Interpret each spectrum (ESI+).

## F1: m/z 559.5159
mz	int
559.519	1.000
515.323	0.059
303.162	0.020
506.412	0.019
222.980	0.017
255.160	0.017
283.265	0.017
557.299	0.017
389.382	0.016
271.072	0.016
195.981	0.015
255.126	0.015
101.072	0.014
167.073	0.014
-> Best ion formula, uncertain: C34H68N2NaO2+. Another ion of the same compound would help confirm this. Eluted at 620 s.

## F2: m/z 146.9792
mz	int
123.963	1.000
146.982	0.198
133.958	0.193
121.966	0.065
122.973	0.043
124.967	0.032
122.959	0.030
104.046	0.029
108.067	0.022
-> Reads as inorganic or metal-containing ion. Eluted at 599 s.

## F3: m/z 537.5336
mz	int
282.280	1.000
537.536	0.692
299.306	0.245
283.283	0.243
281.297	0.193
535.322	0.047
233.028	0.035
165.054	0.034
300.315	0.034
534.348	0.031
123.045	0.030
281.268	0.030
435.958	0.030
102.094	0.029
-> [M+H]+ of C34H68N2O2; a weak lead is N-[2-(hexadecanoylamino)ethyl]hexadecanamide, CCCCCCCCCCCCCCCC(=O)NCCNC(=O)CCCCCCCCCCCCCCC or something close to it. A better scan would help confirm this. Eluted at 623 s.
Chance of each structure for C34H68N2O2 [M+H]+: 0.59 N-[2-(hexadecanoylamino)ethyl]hexadecanamide, CCCCCCCCCCCCCCCC(=O)NCCNC(=O)CCCCCCCCCCCCCCC | 0.41 other
Peak formulas, by exact mass: 281.297 C18H37N2+ | 282.280 C18H36NO+ | 299.306 C18H39N2O+ | 537.536 C34H69N2O2+ precursor

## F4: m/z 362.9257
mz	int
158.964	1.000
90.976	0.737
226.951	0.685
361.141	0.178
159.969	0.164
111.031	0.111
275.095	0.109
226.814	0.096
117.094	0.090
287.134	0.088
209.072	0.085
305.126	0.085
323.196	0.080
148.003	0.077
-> Reads as inorganic or metal-containing ion. Eluted at 629 s.

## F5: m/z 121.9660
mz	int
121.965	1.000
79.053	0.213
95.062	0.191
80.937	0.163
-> Reads as inorganic or metal-containing ion. A better scan would help confirm this. Eluted at 622 s.

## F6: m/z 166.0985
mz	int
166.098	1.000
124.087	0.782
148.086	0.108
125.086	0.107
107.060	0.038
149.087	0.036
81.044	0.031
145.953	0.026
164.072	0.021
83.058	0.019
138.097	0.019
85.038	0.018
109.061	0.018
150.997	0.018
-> Ranked ion formulas (unconfirmed): C8H12N3O+ 0.61. The first would be C8H11N3O as [M+H]+. Under C8H12N3O+: assigned ions: 148.086 C8H10N3+, 124.087 C6H10N3+, 107.060 C6H7N2+. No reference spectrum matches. Eluted at 592 s.

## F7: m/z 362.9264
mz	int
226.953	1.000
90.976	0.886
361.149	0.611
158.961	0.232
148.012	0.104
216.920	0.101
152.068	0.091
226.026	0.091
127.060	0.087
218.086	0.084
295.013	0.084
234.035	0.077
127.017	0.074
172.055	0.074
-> Reads as inorganic or metal-containing ion. A better scan would help confirm this. Eluted at 595 s.

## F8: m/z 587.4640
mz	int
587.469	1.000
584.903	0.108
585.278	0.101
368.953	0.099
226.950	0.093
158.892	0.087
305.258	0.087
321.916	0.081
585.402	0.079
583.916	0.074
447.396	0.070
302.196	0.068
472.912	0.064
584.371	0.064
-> Best ion formula, uncertain: C37H63O5+. A better scan would help confirm this. Eluted at 590 s.

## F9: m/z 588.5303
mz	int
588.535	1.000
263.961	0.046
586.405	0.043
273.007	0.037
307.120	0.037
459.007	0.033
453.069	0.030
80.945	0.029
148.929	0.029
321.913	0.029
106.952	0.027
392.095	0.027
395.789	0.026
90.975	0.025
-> Best ion formula, uncertain: C38H70NO3+. A better scan would help confirm this. Eluted at 627 s.

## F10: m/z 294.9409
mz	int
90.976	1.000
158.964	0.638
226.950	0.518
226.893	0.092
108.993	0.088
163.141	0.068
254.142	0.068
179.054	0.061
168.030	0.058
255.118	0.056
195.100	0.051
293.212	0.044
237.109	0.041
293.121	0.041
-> Probably not a sample metabolite as such: salt cluster ion, C4O4F6Na3+. Eluted at 621 s.

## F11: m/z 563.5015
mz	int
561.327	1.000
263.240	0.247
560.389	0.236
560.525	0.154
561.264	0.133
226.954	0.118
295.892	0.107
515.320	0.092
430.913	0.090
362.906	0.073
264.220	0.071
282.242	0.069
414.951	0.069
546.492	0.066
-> The ion is C36H67O4+. A better scan would help confirm this. Much of the strong signal is not assigned to this ion. Eluted at 606 s.

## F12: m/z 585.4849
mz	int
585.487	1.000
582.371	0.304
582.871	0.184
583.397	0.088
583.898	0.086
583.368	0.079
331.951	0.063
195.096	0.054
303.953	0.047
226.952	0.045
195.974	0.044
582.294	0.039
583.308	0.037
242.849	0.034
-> Best ion formula, uncertain: C36H66NaO4+. A better scan would help confirm this. Eluted at 605 s.

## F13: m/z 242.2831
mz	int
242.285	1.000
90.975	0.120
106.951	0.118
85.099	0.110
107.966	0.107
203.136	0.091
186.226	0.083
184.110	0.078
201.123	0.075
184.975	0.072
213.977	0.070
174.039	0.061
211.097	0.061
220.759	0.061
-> The ion is C16H36N+. A better scan would help confirm this. Eluted at 610 s.

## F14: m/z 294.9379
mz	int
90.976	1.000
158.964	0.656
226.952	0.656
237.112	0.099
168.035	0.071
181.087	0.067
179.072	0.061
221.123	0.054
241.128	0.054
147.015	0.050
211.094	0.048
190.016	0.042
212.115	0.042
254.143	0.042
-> Reads as inorganic or metal-containing ion. Eluted at 604 s.

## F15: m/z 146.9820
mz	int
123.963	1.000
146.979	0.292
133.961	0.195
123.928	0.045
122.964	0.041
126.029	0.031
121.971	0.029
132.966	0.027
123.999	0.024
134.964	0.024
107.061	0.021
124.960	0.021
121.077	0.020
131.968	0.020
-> Reads as inorganic or metal-containing ion. Eluted at 613 s.

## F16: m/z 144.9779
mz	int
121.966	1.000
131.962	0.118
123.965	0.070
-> Reads as inorganic or metal-containing ion. Eluted at 608 s.

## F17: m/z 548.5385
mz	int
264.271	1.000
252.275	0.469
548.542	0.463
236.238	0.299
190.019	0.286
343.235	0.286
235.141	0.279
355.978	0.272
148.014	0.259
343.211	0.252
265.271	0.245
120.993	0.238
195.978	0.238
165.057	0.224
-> The ion is C36H70NO2+. A better scan would help confirm this. Much of the strong signal is not assigned to this ion. Eluted at 627 s.

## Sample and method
Sample origin: Homo sapiens
Acquired on: impact
Preparation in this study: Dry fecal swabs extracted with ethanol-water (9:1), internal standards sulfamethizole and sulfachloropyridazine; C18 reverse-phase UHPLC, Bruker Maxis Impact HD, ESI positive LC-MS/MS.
This injection: material: feces; time: day 0; extract: ethanol-water (9:1); clinical group: healthy; method: C18 reverse phase, ESI positive, Maxis Impact HD
Project: Malawi Legume Study
